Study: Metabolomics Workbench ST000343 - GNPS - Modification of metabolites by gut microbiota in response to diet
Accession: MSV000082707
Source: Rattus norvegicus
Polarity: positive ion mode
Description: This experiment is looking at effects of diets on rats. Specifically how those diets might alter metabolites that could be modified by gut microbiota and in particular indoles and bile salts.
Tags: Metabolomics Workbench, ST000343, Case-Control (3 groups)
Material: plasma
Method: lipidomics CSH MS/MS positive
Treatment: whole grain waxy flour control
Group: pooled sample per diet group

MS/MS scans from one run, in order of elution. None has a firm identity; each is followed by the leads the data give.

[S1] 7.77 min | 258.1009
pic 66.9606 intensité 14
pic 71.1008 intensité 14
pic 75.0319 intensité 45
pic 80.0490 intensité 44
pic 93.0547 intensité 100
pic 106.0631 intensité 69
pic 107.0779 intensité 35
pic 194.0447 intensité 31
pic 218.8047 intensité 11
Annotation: No annotation.

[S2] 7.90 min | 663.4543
pic 327.0714 intensité 8
pic 439.2099 intensité 12
pic 439.2605 intensité 6
pic 495.2665 intensité 36
pic 495.3470 intensité 7
pic 496.4928 intensité 6
pic 551.3282 intensité 100 <C34H48O4P+>
pic 607.3868 intensité 53 <C38H56O4P+ loss of C4H8>
pic 607.4705 intensité 7
pic 663.4522 intensité 25 <C42H64O4P+ precursor>
Annotation: [M+H]+ of C42H63O4P, probably Tris(2,4-di-tert-butylphenyl)phosphate, CC(C)(C)c1ccc(OP(=O)(Oc2ccc(C(C)(C)C)cc2C(C)(C)C)Oc2ccc(C(C)(C)C)cc2C(C)(C)C)c(C(C)(C)C)c1. A better scan would help confirm this. (p = 0.74).
Chance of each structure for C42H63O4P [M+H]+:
Tris(2,4-di-tert-butylphenyl)phosphate, CC(C)(C)c1ccc(OP(=O)(Oc2ccc(C(C)(C)C)cc2C(C)(C)C)Oc2ccc(C(C)(C)C)cc2C(C)(C)C)c(C(C)(C)C)c1: 74%
tris(3,5-ditert-butylphenyl) phosphate, CC(C)(C)c1cc(OP(=O)(Oc2cc(C(C)(C)C)cc(C(C)(C)C)c2)Oc2cc(C(C)(C)C)cc(C(C)(C)C)c2)cc(C(C)(C)C)c1: 4%
other: 22%

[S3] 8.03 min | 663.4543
pic 311.2132 intensité 5
pic 439.2029 intensité 15 <C26H32O4P+>
pic 495.2684 intensité 72
pic 495.3498 intensité 9
pic 496.2528 intensité 11
pic 551.3257 intensité 100 <C34H48O4P+>
pic 551.5109 intensité 5
pic 607.3914 intensité 68 <C38H56O4P+ loss of C4H8>
pic 609.2052 intensité 5
pic 663.4554 intensité 20 <C42H64O4P+ precursor>
Annotation: [M+H]+ of C42H63O4P, probably Tris(2,4-di-tert-butylphenyl)phosphate, CC(C)(C)c1ccc(OP(=O)(Oc2ccc(C(C)(C)C)cc2C(C)(C)C)Oc2ccc(C(C)(C)C)cc2C(C)(C)C)c(C(C)(C)C)c1. A better scan would help confirm this. (p = 0.74).
Chance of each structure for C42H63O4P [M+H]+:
Tris(2,4-di-tert-butylphenyl)phosphate, CC(C)(C)c1ccc(OP(=O)(Oc2ccc(C(C)(C)C)cc2C(C)(C)C)Oc2ccc(C(C)(C)C)cc2C(C)(C)C)c(C(C)(C)C)c1: 74%
tris(3,5-ditert-butylphenyl) phosphate, CC(C)(C)c1cc(OP(=O)(Oc2cc(C(C)(C)C)cc(C(C)(C)C)c2)Oc2cc(C(C)(C)C)cc(C(C)(C)C)c2)cc(C(C)(C)C)c1: 4%
other: 22%

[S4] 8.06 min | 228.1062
pic 42.0336 intensité 27 <C2H4N+>
pic 67.0397 intensité 7
pic 76.8928 intensité 5
pic 77.0892 intensité 6
pic 93.0600 intensité 28
pic 106.0655 intensité 100 <C7H8N+>
pic 106.1337 intensité 6
pic 139.8161 intensité 7
pic 158.1846 intensité 7
pic 164.2086 intensité 6
Annotation: Ion C11H18NO2S+, likely [M+H]+ of C11H17NO2S; structure open. A better scan would help confirm this. (p = 0.78)

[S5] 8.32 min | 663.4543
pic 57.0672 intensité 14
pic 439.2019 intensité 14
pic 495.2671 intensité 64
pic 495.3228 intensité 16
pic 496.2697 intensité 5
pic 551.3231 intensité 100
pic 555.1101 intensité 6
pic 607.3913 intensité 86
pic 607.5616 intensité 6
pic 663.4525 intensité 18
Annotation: Ion formula C42H64O4P+; adduct and structure open. A better scan would help confirm this.

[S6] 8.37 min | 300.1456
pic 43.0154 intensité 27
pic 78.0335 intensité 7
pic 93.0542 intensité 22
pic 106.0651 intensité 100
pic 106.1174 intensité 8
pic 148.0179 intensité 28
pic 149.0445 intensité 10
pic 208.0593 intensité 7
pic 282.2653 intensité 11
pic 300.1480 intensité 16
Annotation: Candidate ion formulas, none certain: C14H22NO6+ (46% of fragment height).

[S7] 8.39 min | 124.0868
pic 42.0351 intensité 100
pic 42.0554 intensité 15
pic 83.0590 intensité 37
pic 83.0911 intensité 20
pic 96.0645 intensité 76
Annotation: Tentative composition C6H10N3+.

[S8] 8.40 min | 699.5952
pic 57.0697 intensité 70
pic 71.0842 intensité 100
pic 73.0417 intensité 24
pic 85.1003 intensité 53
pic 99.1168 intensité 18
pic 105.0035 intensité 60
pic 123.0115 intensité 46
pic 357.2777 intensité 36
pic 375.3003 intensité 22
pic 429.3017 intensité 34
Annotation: Unassigned.

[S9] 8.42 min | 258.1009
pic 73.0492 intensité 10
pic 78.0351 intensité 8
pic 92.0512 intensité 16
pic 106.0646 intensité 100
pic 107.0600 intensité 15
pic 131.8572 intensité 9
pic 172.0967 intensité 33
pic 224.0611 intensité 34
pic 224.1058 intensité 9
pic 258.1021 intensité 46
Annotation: Not annotated.

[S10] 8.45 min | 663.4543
pic 57.0698 intensité 18 <C4H9+>
pic 244.7966 intensité 48
pic 244.8390 intensité 13
pic 383.1443 intensité 28
pic 439.2045 intensité 19
pic 495.2639 intensité 100 <C30H40O4P+>
pic 551.3250 intensité 77 <C34H48O4P+>
pic 607.3902 intensité 84 <C38H56O4P+ loss of C4H8>
pic 608.3817 intensité 14
pic 663.4622 intensité 45
Annotation: Tentatively Tris(2,4-di-tert-butylphenyl)phosphate, CC(C)(C)c1ccc(OP(=O)(Oc2ccc(C(C)(C)C)cc2C(C)(C)C)Oc2ccc(C(C)(C)C)cc2C(C)(C)C)c(C(C)(C)C)c1 or a related isomer (C42H63O4P, [M+H]+). A better scan would help confirm this. (p = 0.54).
Chance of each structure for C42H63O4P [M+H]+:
Tris(2,4-di-tert-butylphenyl)phosphate, CC(C)(C)c1ccc(OP(=O)(Oc2ccc(C(C)(C)C)cc2C(C)(C)C)Oc2ccc(C(C)(C)C)cc2C(C)(C)C)c(C(C)(C)C)c1: 29%
other: 71%

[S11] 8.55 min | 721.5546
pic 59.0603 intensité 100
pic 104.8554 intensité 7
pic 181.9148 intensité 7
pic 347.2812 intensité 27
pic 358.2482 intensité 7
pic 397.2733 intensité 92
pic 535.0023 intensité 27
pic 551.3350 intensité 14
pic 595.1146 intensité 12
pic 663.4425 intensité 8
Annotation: No confident match or formula.

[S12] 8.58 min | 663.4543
pic 327.0806 intensité 10
pic 383.1402 intensité 12 <C22H24O4P+>
pic 411.9458 intensité 12
pic 439.2007 intensité 14 <C26H32O4P+>
pic 495.2679 intensité 96
pic 495.4124 intensité 7
pic 498.3215 intensité 9
pic 551.3246 intensité 100 <C34H48O4P+>
pic 607.3911 intensité 95 <C38H56O4P+ loss of C4H8>
pic 608.3874 intensité 20
Annotation: Tentatively Tris(2,4-di-tert-butylphenyl)phosphate, CC(C)(C)c1ccc(OP(=O)(Oc2ccc(C(C)(C)C)cc2C(C)(C)C)Oc2ccc(C(C)(C)C)cc2C(C)(C)C)c(C(C)(C)C)c1 or a related isomer (C42H63O4P, [M+H]+). A better scan would help confirm this. (p = 0.54).
Chance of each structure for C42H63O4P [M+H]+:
Tris(2,4-di-tert-butylphenyl)phosphate, CC(C)(C)c1ccc(OP(=O)(Oc2ccc(C(C)(C)C)cc2C(C)(C)C)Oc2ccc(C(C)(C)C)cc2C(C)(C)C)c(C(C)(C)C)c1: 29%
other: 71%

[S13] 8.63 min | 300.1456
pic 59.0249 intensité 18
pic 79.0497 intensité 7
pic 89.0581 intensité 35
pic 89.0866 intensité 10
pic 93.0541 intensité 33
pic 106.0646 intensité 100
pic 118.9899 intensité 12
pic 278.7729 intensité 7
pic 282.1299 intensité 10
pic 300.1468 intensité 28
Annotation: No confident match or formula.

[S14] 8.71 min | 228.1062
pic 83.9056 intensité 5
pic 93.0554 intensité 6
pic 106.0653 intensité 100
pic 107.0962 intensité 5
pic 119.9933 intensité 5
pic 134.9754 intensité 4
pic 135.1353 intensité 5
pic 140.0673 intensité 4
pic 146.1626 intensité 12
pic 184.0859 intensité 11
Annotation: Candidate ion formulas, none certain: C11H18NO2S+ (31% of fragment height).

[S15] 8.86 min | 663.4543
pic 57.0679 intensité 6
pic 439.1938 intensité 8
pic 439.3479 intensité 6
pic 440.2113 intensité 5
pic 495.2681 intensité 31
pic 551.3265 intensité 100 <C34H48O4P+>
pic 551.4391 intensité 9
pic 552.3398 intensité 8
pic 607.3881 intensité 56 <C38H56O4P+ loss of C4H8>
pic 608.3895 intensité 6
Annotation: [M+H]+ of C42H63O4P, probably Tris(2,4-di-tert-butylphenyl)phosphate, CC(C)(C)c1ccc(OP(=O)(Oc2ccc(C(C)(C)C)cc2C(C)(C)C)Oc2ccc(C(C)(C)C)cc2C(C)(C)C)c(C(C)(C)C)c1. A better scan would help confirm this. (p = 0.74).
Chance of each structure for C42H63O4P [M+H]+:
Tris(2,4-di-tert-butylphenyl)phosphate, CC(C)(C)c1ccc(OP(=O)(Oc2ccc(C(C)(C)C)cc2C(C)(C)C)Oc2ccc(C(C)(C)C)cc2C(C)(C)C)c(C(C)(C)C)c1: 74%
tris(3,5-ditert-butylphenyl) phosphate, CC(C)(C)c1cc(OP(=O)(Oc2cc(C(C)(C)C)cc(C(C)(C)C)c2)Oc2cc(C(C)(C)C)cc(C(C)(C)C)c2)cc(C(C)(C)C)c1: 4%
other: 22%

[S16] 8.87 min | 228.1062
pic 77.0371 intensité 8
pic 92.0528 intensité 7 <C3H10NS+>
pic 93.0589 intensité 37
pic 106.0648 intensité 100 <C7H8N+>
pic 137.9613 intensité 7
pic 140.0817 intensité 12
pic 163.8184 intensité 8
pic 169.1091 intensité 6
pic 181.9226 intensité 5
pic 222.9452 intensité 5
Annotation: Tentative composition C11H18NO2S+. A better scan would help confirm this. (p = 0.71).
Chance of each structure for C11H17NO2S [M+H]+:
N-(2-propan-2-ylsulfonylethyl)aniline, CC(C)S(=O)(=O)CCNc1ccccc1: 11%
other: 89%

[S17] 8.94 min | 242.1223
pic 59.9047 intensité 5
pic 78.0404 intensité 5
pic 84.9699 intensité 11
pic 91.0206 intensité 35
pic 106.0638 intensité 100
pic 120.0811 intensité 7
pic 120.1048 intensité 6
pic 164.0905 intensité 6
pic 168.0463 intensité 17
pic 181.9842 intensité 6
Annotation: Tentative composition C12H20NO2S+. A better scan would help confirm this.

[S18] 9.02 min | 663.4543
pic 57.0725 intensité 11
pic 363.1696 intensité 6 <C20H28O4P+>
pic 439.2084 intensité 15
pic 495.2654 intensité 100 <C30H40O4P+>
pic 544.6494 intensité 6
pic 551.3286 intensité 85 <C34H48O4P+>
pic 551.4667 intensité 6
pic 570.0588 intensité 5
pic 607.3806 intensité 31
pic 663.4476 intensité 19 <C42H64O4P+ precursor>
Annotation: [M+H]+ of C42H63O4P, probably Tris(2,4-di-tert-butylphenyl)phosphate, CC(C)(C)c1ccc(OP(=O)(Oc2ccc(C(C)(C)C)cc2C(C)(C)C)Oc2ccc(C(C)(C)C)cc2C(C)(C)C)c(C(C)(C)C)c1. Likely class: Organic phosphoric acids and derivatives. A better scan would help confirm this. (p = 0.87).
Chance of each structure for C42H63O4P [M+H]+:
Tris(2,4-di-tert-butylphenyl)phosphate, CC(C)(C)c1ccc(OP(=O)(Oc2ccc(C(C)(C)C)cc2C(C)(C)C)Oc2ccc(C(C)(C)C)cc2C(C)(C)C)c(C(C)(C)C)c1: 87%
other: 13%

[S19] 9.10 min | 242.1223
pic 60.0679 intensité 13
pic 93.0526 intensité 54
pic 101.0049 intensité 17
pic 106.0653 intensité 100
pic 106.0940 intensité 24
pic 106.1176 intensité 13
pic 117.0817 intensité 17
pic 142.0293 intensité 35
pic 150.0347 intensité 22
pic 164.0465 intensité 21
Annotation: Tentative composition C12H20NO2S+. A better scan would help confirm this. Some main peaks are unassigned, so the spectrum may be mixed.

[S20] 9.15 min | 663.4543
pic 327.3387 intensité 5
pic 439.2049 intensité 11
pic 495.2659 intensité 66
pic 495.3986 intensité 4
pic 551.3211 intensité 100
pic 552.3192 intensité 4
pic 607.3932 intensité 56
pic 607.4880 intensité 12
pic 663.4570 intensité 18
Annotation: Ion formula C42H64O4P+; adduct and structure open. A better scan would help confirm this.

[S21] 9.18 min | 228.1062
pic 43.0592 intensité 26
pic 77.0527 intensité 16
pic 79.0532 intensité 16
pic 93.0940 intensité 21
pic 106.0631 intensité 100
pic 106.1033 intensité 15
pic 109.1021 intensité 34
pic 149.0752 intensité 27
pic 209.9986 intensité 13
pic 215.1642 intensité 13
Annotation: Tentative composition C11H18NO2S+. A better scan would help confirm this. Some main peaks are unassigned, so the spectrum may be mixed.

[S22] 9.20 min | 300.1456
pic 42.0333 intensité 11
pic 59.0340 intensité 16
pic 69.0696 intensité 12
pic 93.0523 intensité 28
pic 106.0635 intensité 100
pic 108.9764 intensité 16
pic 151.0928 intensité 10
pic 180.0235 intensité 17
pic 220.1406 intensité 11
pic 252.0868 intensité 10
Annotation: Unknown.

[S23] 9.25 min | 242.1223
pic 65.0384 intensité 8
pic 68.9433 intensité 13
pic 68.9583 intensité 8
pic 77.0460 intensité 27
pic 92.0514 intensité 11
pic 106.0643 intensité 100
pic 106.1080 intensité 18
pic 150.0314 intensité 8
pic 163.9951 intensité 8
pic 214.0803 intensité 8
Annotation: Unassigned.

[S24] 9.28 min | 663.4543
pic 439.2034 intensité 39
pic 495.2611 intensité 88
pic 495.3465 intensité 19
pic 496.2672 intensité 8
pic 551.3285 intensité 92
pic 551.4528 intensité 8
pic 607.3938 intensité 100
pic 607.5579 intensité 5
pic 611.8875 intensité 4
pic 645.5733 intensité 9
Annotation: Ion formula C42H64O4P+; adduct and structure open. A better scan would help confirm this.

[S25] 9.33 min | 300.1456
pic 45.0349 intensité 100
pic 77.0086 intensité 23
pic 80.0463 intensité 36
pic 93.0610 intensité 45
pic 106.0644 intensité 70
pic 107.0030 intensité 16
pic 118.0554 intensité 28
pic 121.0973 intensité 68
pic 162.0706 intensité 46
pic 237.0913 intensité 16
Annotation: Unknown.

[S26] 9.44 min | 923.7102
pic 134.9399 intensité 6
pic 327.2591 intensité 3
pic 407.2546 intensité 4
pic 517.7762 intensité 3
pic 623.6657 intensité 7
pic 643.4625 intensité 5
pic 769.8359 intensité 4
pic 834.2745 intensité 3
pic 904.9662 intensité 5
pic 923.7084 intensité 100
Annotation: Ion formula C59H96NaO6+; adduct and structure open. This ion alone may not settle the call.

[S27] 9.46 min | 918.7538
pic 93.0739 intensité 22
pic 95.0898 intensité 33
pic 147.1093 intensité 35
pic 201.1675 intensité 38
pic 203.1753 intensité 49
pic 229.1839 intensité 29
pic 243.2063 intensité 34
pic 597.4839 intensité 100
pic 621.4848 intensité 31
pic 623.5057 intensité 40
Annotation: Ion formula C59H100NO6+; adduct and structure open.

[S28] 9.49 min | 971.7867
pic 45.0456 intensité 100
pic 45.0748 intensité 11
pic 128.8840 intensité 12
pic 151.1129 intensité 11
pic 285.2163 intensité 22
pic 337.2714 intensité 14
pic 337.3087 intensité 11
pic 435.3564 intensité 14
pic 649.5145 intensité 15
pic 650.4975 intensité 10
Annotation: Tentative composition C63H104NO6+. What was isolated is the M+1 isotope of that ion.

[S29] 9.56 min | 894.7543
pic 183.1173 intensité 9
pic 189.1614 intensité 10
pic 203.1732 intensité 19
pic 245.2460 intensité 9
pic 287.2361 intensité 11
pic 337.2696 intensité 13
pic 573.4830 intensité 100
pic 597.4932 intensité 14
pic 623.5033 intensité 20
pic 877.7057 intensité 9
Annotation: Ion formula C57H100NO6+; adduct and structure open.

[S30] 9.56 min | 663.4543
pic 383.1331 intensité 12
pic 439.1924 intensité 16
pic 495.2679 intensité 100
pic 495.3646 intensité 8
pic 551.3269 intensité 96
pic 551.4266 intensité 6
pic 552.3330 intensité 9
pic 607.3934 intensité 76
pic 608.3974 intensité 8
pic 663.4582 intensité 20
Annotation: Ion formula C42H64O4P+; adduct and structure open. A better scan would help confirm this.

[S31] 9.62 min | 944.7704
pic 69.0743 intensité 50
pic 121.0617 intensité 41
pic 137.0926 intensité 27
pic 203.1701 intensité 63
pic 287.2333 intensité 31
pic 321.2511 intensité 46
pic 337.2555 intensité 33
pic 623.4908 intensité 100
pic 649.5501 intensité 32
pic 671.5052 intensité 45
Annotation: Tentative composition C61H102NO6+.

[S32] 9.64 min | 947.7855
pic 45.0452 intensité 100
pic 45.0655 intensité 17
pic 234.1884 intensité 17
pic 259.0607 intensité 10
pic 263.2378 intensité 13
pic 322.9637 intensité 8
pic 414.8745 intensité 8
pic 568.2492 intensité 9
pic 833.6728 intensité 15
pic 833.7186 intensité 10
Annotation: Tentative composition C61H104NO6+. What was isolated is the M+1 isotope of that ion.

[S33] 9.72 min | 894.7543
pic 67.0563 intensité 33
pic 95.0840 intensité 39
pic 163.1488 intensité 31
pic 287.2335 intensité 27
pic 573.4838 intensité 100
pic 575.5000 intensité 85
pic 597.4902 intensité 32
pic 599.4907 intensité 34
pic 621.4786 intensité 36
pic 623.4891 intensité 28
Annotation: Ion formula C57H100NO6+; adduct and structure open.

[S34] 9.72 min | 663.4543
pic 383.1405 intensité 7 <C22H24O4P+>
pic 439.2093 intensité 8
pic 495.2653 intensité 100 <C30H40O4P+>
pic 495.4015 intensité 6
pic 551.3329 intensité 86
pic 552.3441 intensité 6
pic 607.3870 intensité 66 <C38H56O4P+ loss of C4H8>
pic 607.5026 intensité 7
pic 663.4468 intensité 19 <C42H64O4P+ precursor>
Annotation: [M+H]+ of C42H63O4P, probably Tris(2,4-di-tert-butylphenyl)phosphate, CC(C)(C)c1ccc(OP(=O)(Oc2ccc(C(C)(C)C)cc2C(C)(C)C)Oc2ccc(C(C)(C)C)cc2C(C)(C)C)c(C(C)(C)C)c1. A better scan would help confirm this. (p = 0.74).
Chance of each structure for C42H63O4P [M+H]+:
Tris(2,4-di-tert-butylphenyl)phosphate, CC(C)(C)c1ccc(OP(=O)(Oc2ccc(C(C)(C)C)cc2C(C)(C)C)Oc2ccc(C(C)(C)C)cc2C(C)(C)C)c(C(C)(C)C)c1: 74%
tris(3,5-ditert-butylphenyl) phosphate, CC(C)(C)c1cc(OP(=O)(Oc2cc(C(C)(C)C)cc(C(C)(C)C)c2)Oc2cc(C(C)(C)C)cc(C(C)(C)C)c2)cc(C(C)(C)C)c1: 4%
other: 22%
